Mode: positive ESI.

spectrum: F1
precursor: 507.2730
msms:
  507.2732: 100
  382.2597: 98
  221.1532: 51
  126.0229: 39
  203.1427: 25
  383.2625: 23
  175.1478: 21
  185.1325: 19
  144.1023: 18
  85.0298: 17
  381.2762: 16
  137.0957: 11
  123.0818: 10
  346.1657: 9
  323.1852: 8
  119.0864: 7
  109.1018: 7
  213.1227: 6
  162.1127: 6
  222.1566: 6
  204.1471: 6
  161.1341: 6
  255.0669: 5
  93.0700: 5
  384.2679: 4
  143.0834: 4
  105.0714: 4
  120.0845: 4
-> Ion formula probably C23H43N2O8S+. (p = 0.51). Retention time: 266 s.
Assigned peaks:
  507.2732 C23H43N2O8S+ precursor
  382.2597 C21H36NO5+ (loss of C2H7NO3S)
  381.2762 C21H37N2O4+ (loss of C2H6O4S)
  323.1852 C18H27O5+ (loss of C5H16N2O3S)
  221.1532 C14H21O2+
  203.1427 C14H19O+
  185.1325 C14H17+
  175.1478 C13H19+
  162.1127 C7H16NO3+
  144.1023 C7H14NO2+
  137.0957 C9H13O+
  126.0229 C2H8NO3S+
  120.0845 C5H14NS+
  119.0864 C9H11+
  109.1018 C8H13+
  93.0700 C7H9+

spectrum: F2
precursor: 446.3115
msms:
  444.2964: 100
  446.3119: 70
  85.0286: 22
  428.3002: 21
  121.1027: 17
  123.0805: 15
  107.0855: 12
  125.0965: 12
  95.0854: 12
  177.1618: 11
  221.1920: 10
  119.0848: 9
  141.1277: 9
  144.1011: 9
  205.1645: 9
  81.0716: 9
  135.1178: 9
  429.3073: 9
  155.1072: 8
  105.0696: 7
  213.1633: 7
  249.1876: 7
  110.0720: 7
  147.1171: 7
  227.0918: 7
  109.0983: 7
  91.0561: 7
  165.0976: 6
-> Ion formula probably C23H44NO7+. Retention time: 267 s.

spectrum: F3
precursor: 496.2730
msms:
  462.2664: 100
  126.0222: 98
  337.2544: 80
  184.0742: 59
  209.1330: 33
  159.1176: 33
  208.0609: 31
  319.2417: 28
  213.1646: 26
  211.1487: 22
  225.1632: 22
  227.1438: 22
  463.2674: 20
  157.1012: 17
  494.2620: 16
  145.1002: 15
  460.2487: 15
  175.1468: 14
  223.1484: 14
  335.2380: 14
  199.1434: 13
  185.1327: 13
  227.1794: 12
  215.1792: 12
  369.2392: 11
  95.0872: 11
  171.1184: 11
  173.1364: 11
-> Small ions: 159.1176 C12H15+, 157.1012 C12H13+. No confident formula. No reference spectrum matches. Retention time: 268 s.

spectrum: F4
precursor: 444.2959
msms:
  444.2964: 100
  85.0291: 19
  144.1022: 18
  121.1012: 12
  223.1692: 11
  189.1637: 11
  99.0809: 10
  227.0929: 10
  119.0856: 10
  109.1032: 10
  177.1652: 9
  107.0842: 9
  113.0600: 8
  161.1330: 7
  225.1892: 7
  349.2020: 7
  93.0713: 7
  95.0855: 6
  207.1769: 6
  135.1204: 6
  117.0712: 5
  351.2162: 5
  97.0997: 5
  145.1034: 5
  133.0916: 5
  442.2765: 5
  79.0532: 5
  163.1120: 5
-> Ion formula probably C23H42NO7+. This scan alone may not settle the call. Retention time: 268 s.

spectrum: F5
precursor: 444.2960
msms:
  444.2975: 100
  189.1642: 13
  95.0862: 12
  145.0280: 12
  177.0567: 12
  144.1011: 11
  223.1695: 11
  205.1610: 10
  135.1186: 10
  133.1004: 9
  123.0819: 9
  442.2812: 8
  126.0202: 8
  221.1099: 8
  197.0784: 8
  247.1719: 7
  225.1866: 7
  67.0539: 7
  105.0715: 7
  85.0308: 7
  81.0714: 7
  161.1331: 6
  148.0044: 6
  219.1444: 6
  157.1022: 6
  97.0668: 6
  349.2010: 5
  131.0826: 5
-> Ion formula probably C23H42NO7+. This scan alone may not settle the call. Retention time: 273 s.

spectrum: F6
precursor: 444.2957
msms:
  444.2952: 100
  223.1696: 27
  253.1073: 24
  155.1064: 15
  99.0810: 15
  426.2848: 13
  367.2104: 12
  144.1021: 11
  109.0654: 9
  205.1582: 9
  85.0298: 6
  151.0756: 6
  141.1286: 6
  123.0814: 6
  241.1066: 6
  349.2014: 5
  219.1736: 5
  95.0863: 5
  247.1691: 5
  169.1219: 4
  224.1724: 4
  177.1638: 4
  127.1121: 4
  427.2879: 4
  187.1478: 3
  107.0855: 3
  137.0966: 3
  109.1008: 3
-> Ion formula probably C23H42NO7+. (p = 0.59). Retention time: 274 s.
Assigned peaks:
  444.2952 C23H42NO7+ precursor
  426.2848 C23H40NO6+ (loss of H2O)
  349.2014 C20H29O5+ (loss of C3H13NO2)
  241.1066 C12H17O5+
  223.1696 C14H23O2+
  205.1582 C14H21O+
  187.1478 C14H19+
  177.1638 C13H21+
  169.1219 C10H17O2+
  155.1064 C9H15O2+
  151.0756 C9H11O2+
  144.1021 C7H14NO2+
  141.1286 C9H17O+
  137.0966 C9H13O+
  127.1121 C8H15O+
  123.0814 C8H11O+
  109.1008 C8H13+
  109.0654 C7H9O+
  107.0855 C8H11+
  99.0810 C6H11O+
  95.0863 C7H11+

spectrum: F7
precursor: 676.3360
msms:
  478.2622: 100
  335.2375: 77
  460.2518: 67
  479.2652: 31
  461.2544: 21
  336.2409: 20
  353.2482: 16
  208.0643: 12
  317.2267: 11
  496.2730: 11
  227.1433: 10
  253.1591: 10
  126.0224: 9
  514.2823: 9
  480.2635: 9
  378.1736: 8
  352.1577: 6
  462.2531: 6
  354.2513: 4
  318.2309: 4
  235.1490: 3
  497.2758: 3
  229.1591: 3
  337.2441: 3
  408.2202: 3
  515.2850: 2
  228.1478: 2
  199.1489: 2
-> Ion C32H54NO12S+, likely [M+H]+ of C32H53NO12S; structure open. Class: Steroids and steroid derivatives. (p = 0.83). Retention time: 275 s.
Assigned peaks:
  514.2823 C29H40NO7+ (loss of C3H14O5S)
  496.2730 C26H42NO6S+ (loss of C6H12O6)
  480.2635 C22H42NO8S+ (loss of C10H12O4)
  478.2622 C26H40NO5S+ (loss of C6H14O7)
  462.2531 C22H40NO7S+
  378.1736 C20H28NO4S+
  353.2482 C24H33O2+
  352.1577 C18H26NO4S+
  335.2375 C24H31O+
  317.2267 C24H29+
  253.1591 C18H21O+
  227.1433 C16H19O+
  208.0643 C7H14NO4S+
  126.0224 C2H8NO3S+

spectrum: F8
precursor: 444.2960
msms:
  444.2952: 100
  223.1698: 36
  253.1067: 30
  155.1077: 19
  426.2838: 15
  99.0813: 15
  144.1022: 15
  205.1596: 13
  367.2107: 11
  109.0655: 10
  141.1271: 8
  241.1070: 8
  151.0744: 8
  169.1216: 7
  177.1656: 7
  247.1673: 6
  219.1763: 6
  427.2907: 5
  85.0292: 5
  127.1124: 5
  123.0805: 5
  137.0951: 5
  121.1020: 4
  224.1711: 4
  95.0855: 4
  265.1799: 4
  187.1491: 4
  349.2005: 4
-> Ion formula probably C23H42NO7+. (p = 0.59). Retention time: 276 s.
Assigned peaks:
  444.2952 C23H42NO7+ precursor
  349.2005 C20H29O5+ (loss of C3H13NO2)
  265.1799 C16H25O3+ (loss of C7H17NO4)
  241.1070 C12H17O5+
  223.1698 C14H23O2+
  205.1596 C14H21O+
  187.1491 C14H19+
  155.1077 C9H15O2+
  144.1022 C7H14NO2+
  141.1271 C9H17O+
  127.1124 C8H15O+
  123.0805 C8H11O+
  121.1020 C9H13+
  109.0655 C7H9O+
  99.0813 C6H11O+
  95.0855 C7H11+
  85.0292 C4H5O2+

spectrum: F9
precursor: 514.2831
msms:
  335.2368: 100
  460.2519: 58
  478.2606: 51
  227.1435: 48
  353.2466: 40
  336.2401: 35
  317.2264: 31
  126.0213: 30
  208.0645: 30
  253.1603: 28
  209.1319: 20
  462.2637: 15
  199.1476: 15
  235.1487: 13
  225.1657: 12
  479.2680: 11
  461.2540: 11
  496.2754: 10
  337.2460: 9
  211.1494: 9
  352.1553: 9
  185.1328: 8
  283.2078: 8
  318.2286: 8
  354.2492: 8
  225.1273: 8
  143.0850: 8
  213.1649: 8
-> [M+H]+ of C26H43NO7S; best candidate, uncertain: 7-oxo-taurodeoxycholate, CC(CCC(=O)NCCS(=O)(=O)O)C1CCC2C3C(=O)CC4CC(O)CCC4(C)C3CC(O)C12C. Class: Steroids and steroid derivatives. (p = 0.52). Retention time: 276 s.
Assigned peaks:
  496.2754 C26H42NO6S+ (loss of H2O)
  460.2519 C26H38NO4S+ (loss of 3 H2O)
  335.2368 C24H31O+ (loss of C2H13NO6S)
  317.2264 C24H29+ (loss of C2H15NO7S)
  235.1487 C18H19+
  227.1435 C16H19O+
  225.1273 C16H17O+
  213.1649 C16H21+
  211.1494 C16H19+
  209.1319 C16H17+
  208.0645 C7H14NO4S+
  199.1476 C15H19+
  185.1328 C14H17+
  143.0850 C11H11+
  126.0213 C2H8NO3S+
Candidates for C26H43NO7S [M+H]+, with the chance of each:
  7-oxo-taurodeoxycholate, CC(CCC(=O)NCCS(=O)(=O)O)C1CCC2C3C(=O)CC4CC(O)CCC4(C)C3CC(O)C12C, p=0.52
  other, p=0.48

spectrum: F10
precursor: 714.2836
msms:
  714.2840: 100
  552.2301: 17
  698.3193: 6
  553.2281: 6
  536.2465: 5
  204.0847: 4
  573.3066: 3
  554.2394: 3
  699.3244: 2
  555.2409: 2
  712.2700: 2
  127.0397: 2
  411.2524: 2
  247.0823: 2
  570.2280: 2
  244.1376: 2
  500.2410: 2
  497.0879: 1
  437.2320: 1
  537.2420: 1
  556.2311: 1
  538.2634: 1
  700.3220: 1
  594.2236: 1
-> Precursor loses C6H10O5 to 552.2301. Small ions: 127.0397 C6H7O3+. No confident formula. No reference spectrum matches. Retention time: 277 s.

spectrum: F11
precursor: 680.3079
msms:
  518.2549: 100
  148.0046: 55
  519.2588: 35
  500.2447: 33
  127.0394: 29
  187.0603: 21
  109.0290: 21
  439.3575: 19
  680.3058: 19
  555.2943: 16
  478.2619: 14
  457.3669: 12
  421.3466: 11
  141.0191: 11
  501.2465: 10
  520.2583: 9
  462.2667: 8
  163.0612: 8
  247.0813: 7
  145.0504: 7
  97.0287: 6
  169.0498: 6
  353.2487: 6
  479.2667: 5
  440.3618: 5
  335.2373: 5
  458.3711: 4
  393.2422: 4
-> Ion formula probably C32H51NNaO11S+. (p = 0.69). Retention time: 283 s.
Assigned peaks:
  680.3058 C32H51NNaO11S+ precursor
  555.2943 C30H44NaO8+ (loss of C2H7NO3S)
  518.2549 C26H41NNaO6S+ (loss of C6H10O5)
  500.2447 C26H39NNaO5S+ (loss of C6H12O6)
  439.3575 C30H47O2+
  421.3466 C30H45O+
  335.2373 C24H31O+
  247.0813 C10H15O7+
  187.0603 C8H11O5+
  169.0498 C8H9O4+
  163.0612 C6H11O5+
  148.0046 C2H7NNaO3S+
  145.0504 C6H9O4+
  141.0191 C6H5O4+
  127.0394 C6H7O3+
  109.0290 C6H5O2+
  97.0287 C5H5O2+

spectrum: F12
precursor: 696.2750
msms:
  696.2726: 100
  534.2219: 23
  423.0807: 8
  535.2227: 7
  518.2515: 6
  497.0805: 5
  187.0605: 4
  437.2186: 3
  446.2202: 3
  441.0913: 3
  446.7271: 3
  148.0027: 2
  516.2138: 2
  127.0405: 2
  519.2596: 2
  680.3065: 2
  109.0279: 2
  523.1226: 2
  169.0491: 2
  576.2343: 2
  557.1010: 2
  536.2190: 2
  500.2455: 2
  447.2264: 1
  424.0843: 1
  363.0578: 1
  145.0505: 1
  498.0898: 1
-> Precursor loses C6H10O5 to 534.2219, C6H12O6 to 516.2138. No confident formula. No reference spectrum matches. Retention time: 284 s.

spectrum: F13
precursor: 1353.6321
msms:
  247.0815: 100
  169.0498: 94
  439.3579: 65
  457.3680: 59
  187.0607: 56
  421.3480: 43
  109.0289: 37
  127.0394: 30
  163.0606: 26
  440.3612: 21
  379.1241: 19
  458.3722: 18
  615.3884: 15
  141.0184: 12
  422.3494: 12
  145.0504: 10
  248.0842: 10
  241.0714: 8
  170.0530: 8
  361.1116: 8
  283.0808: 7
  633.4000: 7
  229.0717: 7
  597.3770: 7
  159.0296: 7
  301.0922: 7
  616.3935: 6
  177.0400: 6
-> Ion C63H101O31+, likely [M+H]+ of C63H100O31; structure open. Class: Organooxygen compounds. (p = 0.89). Retention time: 284 s.
Assigned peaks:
  457.3680 C30H49O3+
  439.3579 C30H47O2+
  421.3480 C30H45O+
  379.1241 C15H23O11+
  301.0922 C13H17O8+
  283.0808 C13H15O7+
  247.0815 C10H15O7+
  241.0714 C11H13O6+
  229.0717 C10H13O6+
  187.0607 C8H11O5+
  177.0400 C6H9O6+
  169.0498 C8H9O4+
  163.0606 C6H11O5+
  159.0296 C6H7O5+
  145.0504 C6H9O4+
  141.0184 C6H5O4+
  127.0394 C6H7O3+
  109.0289 C6H5O2+
Candidates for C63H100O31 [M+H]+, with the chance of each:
  CC(=O)OCC1OC(OC2C(O)COC(OC3C(O)C(C)(C)CC4C5=CCC6C7(C)CCC(OC8OC(C(=O)O)C(O)C(O)C8OC8OC(CO)C(O)C(O)C8OC8OC(CO)C(O)C(O)C8O)C(C)(CO)C7CCC6(C)C5(C)CCC43C)C2O)C(O)C(O)C1OC(C)=O (in silico), p=0.07
  CC(=O)OCC1OC(OC2C(O)COC(OC3C(O)C(C)(C)CC4C5=CCC6C7(C)CCC(OC8OC(C(=O)O)C(O)C(O)C8OC8OC(CO)C(O)C(O)C8OC8OC(CO)C(O)C(O)C8O)C(C)(CO)C7CCC6(C)C5(C)CCC43C)C2O)C(O)C(OC(C)=O)C1O (in silico), p=0.05
  other, p=0.88

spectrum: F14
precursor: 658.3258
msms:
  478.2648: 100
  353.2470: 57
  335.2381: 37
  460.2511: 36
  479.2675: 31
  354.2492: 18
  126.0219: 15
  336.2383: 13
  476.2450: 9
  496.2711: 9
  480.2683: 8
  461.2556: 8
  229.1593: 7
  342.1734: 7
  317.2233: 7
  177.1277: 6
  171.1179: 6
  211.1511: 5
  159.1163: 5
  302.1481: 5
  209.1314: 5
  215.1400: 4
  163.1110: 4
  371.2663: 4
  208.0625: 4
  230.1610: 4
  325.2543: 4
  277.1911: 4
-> Ion C32H52NO11S+, likely [M+H]+ of C32H51NO11S; structure open. (p = 0.86). Retention time: 284 s.
Assigned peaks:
  496.2711 C29H38NO6+ (loss of C3H14O5S)
  478.2648 C22H40NO10+ (loss of C10H12OS)
  476.2450 C29H34NO5+ (loss of C3H18O6S)
  460.2511 C26H38NO4S+ (loss of C6H14O7)
  353.2470 C24H33O2+
  342.1734 C17H28NO4S+
  336.2383 C16H34NO6+
  335.2381 C24H31O+
  229.1593 C16H21O+
  211.1511 C13H23S+
  177.1277 C12H17O+
  171.1179 C13H15+
  159.1163 C12H15+
  126.0219 C2H8NO3S+
Candidates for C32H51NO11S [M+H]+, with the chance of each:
  CC(CCC(=O)NCCS(=O)(=O)O)C1CCC2C3C(OC4OC(CO)C(O)C(O)C4O)CC4=CC(=O)CCC4(C)C3CCC12C (in silico), p=0.15
  other, p=0.85

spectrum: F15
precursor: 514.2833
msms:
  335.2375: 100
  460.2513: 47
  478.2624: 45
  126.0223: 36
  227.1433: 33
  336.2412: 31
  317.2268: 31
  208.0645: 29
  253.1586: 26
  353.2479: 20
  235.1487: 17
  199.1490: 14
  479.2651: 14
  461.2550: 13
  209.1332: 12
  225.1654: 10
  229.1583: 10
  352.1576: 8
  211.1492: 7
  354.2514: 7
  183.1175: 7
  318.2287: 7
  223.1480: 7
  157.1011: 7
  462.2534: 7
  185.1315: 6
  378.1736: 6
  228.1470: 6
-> [M+H]+ of C26H43NO7S; best candidate, uncertain: 7-oxo-taurodeoxycholate, CC(CCC(=O)NCCS(=O)(=O)O)C1CCC2C3C(=O)CC4CC(O)CCC4(C)C3CC(O)C12C. (p = 0.52). Retention time: 290 s.
Assigned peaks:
  478.2624 C26H40NO5S+ (loss of 2 H2O)
  460.2513 C26H38NO4S+ (loss of 3 H2O)
  353.2479 C24H33O2+ (loss of C2H11NO5S)
  352.1576 C18H26NO4S+ (loss of C8H18O3)
  335.2375 C24H31O+ (loss of C2H13NO6S)
  317.2268 C24H29+ (loss of C2H15NO7S)
  253.1586 C18H21O+
  235.1487 C18H19+
  229.1583 C16H21O+
  227.1433 C16H19O+
  223.1480 C17H19+
  211.1492 C16H19+
  209.1332 C16H17+
  208.0645 C7H14NO4S+
  199.1490 C15H19+
  183.1175 C14H15+
  157.1011 C12H13+
  126.0223 C2H8NO3S+
Candidates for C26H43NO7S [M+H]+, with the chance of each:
  7-oxo-taurodeoxycholate, CC(CCC(=O)NCCS(=O)(=O)O)C1CCC2C3C(=O)CC4CC(O)CCC4(C)C3CC(O)C12C, p=0.52
  other, p=0.48

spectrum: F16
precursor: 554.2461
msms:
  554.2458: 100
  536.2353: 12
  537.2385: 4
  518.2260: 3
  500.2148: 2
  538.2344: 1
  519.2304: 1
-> Precursor loses H2O to 536.2353, 2 H2O to 518.2260, 3 H2O to 500.2148. No confident formula. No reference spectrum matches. Retention time: 295 s.

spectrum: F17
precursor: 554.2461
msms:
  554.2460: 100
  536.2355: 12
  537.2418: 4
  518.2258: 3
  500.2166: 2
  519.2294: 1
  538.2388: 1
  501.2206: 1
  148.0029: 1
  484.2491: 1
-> Precursor loses H2O to 536.2355, 2 H2O to 518.2258, 3 H2O to 500.2166. No confident formula. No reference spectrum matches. Retention time: 296 s.

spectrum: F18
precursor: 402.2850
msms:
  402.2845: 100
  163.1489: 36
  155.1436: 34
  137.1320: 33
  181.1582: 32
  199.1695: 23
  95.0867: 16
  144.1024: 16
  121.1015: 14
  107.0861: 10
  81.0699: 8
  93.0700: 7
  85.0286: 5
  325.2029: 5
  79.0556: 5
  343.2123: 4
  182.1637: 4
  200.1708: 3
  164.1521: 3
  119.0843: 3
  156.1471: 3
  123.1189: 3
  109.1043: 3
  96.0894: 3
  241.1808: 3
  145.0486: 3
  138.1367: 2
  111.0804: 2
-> Ion C21H40NO6+, likely [M+H]+ of C21H39NO6; structure open. (p = 0.89). Retention time: 299 s.
Assigned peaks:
  402.2845 C21H40NO6+ precursor
  343.2123 C18H31O6+ (loss of C3H9N)
  241.1808 C14H25O3+ (loss of C7H15NO3)
  199.1695 C12H23O2+
  181.1582 C12H21O+
  163.1489 C12H19+
  155.1436 C10H19O+
  144.1024 C7H14NO2+
  137.1320 C10H17+
  121.1015 C9H13+
  111.0804 C7H11O+
  107.0861 C8H11+
  93.0700 C7H9+
  85.0286 C4H5O2+
  81.0699 C6H9+

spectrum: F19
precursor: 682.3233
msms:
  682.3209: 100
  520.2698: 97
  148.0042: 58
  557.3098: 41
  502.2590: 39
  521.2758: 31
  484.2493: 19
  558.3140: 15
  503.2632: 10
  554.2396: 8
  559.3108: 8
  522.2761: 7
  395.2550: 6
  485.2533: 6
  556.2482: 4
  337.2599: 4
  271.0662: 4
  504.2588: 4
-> Ion C32H53NNaO11S+, likely [M+Na]+ of C32H53NO11S; structure open. (p = 0.88). Retention time: 300 s.
Assigned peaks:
  682.3209 C32H53NNaO11S+ precursor
  557.3098 C30H46NaO8+ (loss of C2H7NO3S)
  554.2396 C25H41NNaO9S+ (loss of C7H12O2)
  520.2698 C26H43NNaO6S+ (loss of C6H10O5)
  484.2493 C26H39NNaO4S+ (loss of C6H14O7)
  337.2599 C17H37O6+
  148.0042 C2H7NNaO3S+
Candidates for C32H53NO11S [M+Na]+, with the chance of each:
  CC(CCC(=O)NCCS(=O)(=O)O)C1CCC2C3C(=O)CC4CC(OC5OC(CO)C(O)C(O)C5O)CCC4(C)C3CCC12C (in silico), p=0.14
  CC(CCC(=O)NCCS(=O)(=O)O)C1CCC2C3C(OC4OC(CO)C(O)C(O)C4O)CC4CC(=O)CCC4(C)C3CCC12C (in silico), p=0.04
  other, p=0.82

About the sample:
Species: Acinonyx jubatus
Mass spectrometer: maXis
Study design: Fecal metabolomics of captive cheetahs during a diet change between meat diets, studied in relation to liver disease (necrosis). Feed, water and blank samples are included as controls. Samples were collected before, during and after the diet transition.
Treatment: original diet (Special Beef)
Method: C18 positive ESI maXis
Material: feces
Health: healthy
Project: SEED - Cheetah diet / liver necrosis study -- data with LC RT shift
